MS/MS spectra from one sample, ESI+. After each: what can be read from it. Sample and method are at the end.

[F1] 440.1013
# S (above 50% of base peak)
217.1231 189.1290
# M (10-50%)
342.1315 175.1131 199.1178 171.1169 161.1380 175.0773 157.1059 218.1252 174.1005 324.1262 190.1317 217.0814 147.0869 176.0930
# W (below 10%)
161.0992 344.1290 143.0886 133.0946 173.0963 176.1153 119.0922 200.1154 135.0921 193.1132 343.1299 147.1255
Fragments with one fitting formula: 171.1169 C13H15+, 147.1255 C5H15N4O+. Tentative formulas, best first: C20H18N5O5S+ 0.10. Observed at 45 s.

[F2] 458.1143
# S (above 50% of base peak)
217.1237 [C14H17O2+] 189.1285 [C13H17O+]
# M (10-50%)
235.1359 147.0838 163.0782 218.1208 161.1377 190.1326
# W (below 10%)
175.1148 342.1404 175.0832 [C8H12N2NaO+] 176.0834 171.1222 360.1479 130.0924 161.0957 [C11H13O+] 200.1220 361.1584 287.0705 [C17H12NaO3+] 360.0957 151.0743 119.0817 [C4H11N2O2+] 219.1165 324.1164 199.1161 314.0634 147.1206 176.1255
Ion formula probably C19H21N3NaO9+. Another ion of the same compound would help confirm this. Observed at 58 s.

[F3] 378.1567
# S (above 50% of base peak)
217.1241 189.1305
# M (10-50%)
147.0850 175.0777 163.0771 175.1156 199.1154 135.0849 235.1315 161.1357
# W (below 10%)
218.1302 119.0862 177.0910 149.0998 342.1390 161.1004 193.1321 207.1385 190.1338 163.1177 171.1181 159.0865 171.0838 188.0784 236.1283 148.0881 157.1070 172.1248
Precursor loses C8H13NO5 to 175.0777. Fragments with one fitting formula: 171.1181 C13H15+, 119.0862 C9H11+. Tentative formulas, best first: C16H28NO7S+ 0.33. Observed at 144 s.

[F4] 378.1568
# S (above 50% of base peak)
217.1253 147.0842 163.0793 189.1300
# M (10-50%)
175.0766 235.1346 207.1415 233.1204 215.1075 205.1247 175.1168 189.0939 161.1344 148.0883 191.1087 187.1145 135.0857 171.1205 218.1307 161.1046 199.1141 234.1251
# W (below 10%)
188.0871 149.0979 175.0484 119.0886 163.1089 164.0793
Precursor loses C8H13NO5 to 175.0766. Tentative formulas, best first: C16H28NO7S+ 0.27. Observed at 151 s.

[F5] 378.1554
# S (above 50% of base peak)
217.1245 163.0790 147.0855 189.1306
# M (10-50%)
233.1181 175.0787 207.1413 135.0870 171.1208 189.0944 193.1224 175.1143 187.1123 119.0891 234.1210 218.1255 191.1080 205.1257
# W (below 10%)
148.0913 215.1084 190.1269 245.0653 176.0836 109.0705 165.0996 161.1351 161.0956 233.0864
Precursor loses C8H13NO5 to 175.0787. Observed at 156 s.

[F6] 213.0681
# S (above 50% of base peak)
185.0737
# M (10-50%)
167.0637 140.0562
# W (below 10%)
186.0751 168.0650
Precursor loses CO to 185.0737, CH2O2 to 167.0637. Tentative formulas, best first: C11H14ClO2+ 0.44; C9H13N2O2S+ 0.12. Observed at 162 s.

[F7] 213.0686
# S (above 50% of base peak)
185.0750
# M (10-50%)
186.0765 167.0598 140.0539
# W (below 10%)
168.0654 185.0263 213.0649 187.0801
Precursor loses CO to 185.0750. Tentative formulas, best first: C9H13N2O2S+ 0.39. Observed at 164 s.

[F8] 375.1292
# S (above 50% of base peak)
243.0888 [C12H11N4O2+]
# M (10-50%)
357.1031 356.0963 172.0907 244.0916
# W (below 10%)
375.1347 [C17H19N4O6+ (precursor)] 216.0742 360.0815 245.0878 [C8H13N4O5+] 358.1007 285.1044 228.0730 332.1016 214.0992 191.1107 200.0836 250.1513 356.0606 115.0345 173.0907 339.1062 230.1003 312.0934 267.0740 188.1139 357.0399
Ion C17H19N4O6+, likely [M+H]+ of C17H18N4O6; structure open. Observed at 172 s.
Structure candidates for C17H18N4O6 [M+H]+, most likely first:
- 1-(a-ribofuranosyl)-lumichrome, Cc1cc2nc3c(=O)[nH]c(=O)n(C4OC(CO)C(O)C4O)c3nc2cc1C (15%)
- Vitamin B2 aldehyde, Cc1cc2nc3c(=O)[nH]c(=O)nc-3n(CC(O)C(O)C(O)C=O)c2cc1C (8%)
- Cc1cc2nc3c(=O)n(C4OC(CO)C(O)C4O)c(=O)nc-3[nH]c2cc1C (in silico) (3%)
- not listed (74%)

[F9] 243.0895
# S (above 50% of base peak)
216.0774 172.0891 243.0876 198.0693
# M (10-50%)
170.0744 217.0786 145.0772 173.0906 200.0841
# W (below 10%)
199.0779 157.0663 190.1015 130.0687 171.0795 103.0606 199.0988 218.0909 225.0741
Likely lumichrome, Cc1cc2nc3[nH]c(=O)[nH]c(=O)c3nc2cc1C (C12H10N4O2, [M+H]+). Some main peaks are unassigned, so the spectrum may be mixed. Observed at 204 s.

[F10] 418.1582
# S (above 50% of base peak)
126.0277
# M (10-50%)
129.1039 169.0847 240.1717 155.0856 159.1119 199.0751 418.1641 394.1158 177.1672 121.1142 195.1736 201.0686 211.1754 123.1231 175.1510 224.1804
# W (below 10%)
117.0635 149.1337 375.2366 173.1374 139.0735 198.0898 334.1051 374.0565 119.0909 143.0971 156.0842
Fragments with one fitting formula: 155.0856 C12H11+, 149.1337 C11H17+. Observed at 216 s.

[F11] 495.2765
# S (above 50% of base peak)
415.3202 [C27H43O3+ (loss of SO3)] 397.3106 [C27H41O2+ (loss of H2O4S)] 253.1969 [C19H25+] 281.2262 [C21H29+]
# M (10-50%)
213.1673 [C13H25S+] 416.3255 159.1226 199.1518 [C12H23S+] 227.1792 [C17H23+] 215.1814 [C16H23+] 398.3102 255.2068 161.1354 [C9H21S+] 254.2013 145.1065 157.1055 [C9H17S+] 241.1926 379.2932 171.1180 [C13H15+] 211.1491 [C16H19+] 133.1069 229.1993 [C14H29S+] 239.1816 201.1611 295.2461 [C19H35S+] 149.1367 147.1201 [C8H19S+] 105.0786
Ion formula probably C27H43O6S+. This scan alone may not settle the call. Observed at 240 s.

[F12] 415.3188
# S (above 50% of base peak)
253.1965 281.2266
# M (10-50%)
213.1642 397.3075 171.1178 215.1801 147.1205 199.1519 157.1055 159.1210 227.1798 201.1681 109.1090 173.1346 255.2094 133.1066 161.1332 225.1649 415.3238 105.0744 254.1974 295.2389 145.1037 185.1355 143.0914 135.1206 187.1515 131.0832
Composition C27H43O3+; not identified further. This scan alone may not settle the call. Some main peaks are unassigned, so the spectrum may be mixed. Observed at 242 s.

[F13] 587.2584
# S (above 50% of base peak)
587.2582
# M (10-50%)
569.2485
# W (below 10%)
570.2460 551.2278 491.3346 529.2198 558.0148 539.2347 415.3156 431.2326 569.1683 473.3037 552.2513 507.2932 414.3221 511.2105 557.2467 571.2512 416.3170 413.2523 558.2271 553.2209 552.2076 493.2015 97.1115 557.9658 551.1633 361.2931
Precursor loses H2O to 569.2485, HPO3 to 507.2932. Observed at 257 s.

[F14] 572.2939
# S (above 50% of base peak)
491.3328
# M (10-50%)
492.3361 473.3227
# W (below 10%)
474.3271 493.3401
Ion C27H48NaO9S+, likely [M+Na]+ of C27H48O9S; structure open. Likely class: Steroids and steroid derivatives. What was isolated is the M+1 isotope of that ion. Observed at 257 s.

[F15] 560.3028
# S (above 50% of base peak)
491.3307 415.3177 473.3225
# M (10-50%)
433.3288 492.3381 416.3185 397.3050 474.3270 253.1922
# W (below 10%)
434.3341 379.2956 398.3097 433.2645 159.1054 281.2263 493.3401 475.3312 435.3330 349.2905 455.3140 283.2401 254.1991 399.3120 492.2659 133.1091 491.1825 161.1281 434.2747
Ion formula probably C29H47NNaO6S+. Another ion of the same compound would help confirm this. Observed at 260 s.

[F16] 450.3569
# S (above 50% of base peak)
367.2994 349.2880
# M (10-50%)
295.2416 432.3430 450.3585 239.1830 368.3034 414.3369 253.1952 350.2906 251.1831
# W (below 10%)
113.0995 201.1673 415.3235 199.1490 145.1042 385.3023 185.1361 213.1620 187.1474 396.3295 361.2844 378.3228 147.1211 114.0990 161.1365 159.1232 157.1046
Precursor loses 2 H2O to 414.3369. Tentative formulas, best first: C27H48NO4+ 0.90. If right, neutral C27H47NO4, [M+H]+. Assuming C27H48NO4+: main product ions: 415.3235 C27H43O3+, 414.3369 C27H44NO2+, 396.3295 C27H42NO+, 367.2994 C26H39O+, 349.2880 C26H37+, 199.1490 C15H19+, 187.1474 C14H19+. Observed at 261 s.

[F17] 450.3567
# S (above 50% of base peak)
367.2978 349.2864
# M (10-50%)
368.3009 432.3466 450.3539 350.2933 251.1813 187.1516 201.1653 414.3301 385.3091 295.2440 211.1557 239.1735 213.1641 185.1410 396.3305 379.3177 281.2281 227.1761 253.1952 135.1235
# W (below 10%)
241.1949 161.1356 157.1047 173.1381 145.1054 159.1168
Precursor loses H2O to 432.3466. Fragments with one fitting formula: 159.1168 C12H15+. Observed at 263 s.

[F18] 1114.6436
# S (above 50% of base peak)
469.3528 433.3309 [C27H45O4+] 566.3335 415.3190 [C27H43O3+] 486.3761
# M (10-50%)
451.3439 470.3531 491.3357 549.3080 434.3348 513.2861 567.3409 416.3231 473.3242 571.2910 487.3771 937.6964 531.2966 452.3480 495.2779 1017.6517 [C54H97O15S+ (loss of H3NO3S)]
# W (below 10%)
1018.6653 397.3059 492.3335 568.3451 938.7223 550.3123 514.2954 [C33H40NO4+]
Ion C54H100NO18S2+, likely [2M+NH4]+ of C27H48O9S; structure open. Likely class: Steroids and steroid derivatives. Another ion of the same compound would help confirm this. Observed at 265 s.

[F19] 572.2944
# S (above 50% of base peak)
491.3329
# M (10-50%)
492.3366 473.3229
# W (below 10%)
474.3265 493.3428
Ion formula probably C27H48NaO9S+. What was isolated is the M+1 isotope of that ion. Observed at 267 s.

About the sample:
Source given for the study: animalia
Mass spectrometer: maXis
Preparation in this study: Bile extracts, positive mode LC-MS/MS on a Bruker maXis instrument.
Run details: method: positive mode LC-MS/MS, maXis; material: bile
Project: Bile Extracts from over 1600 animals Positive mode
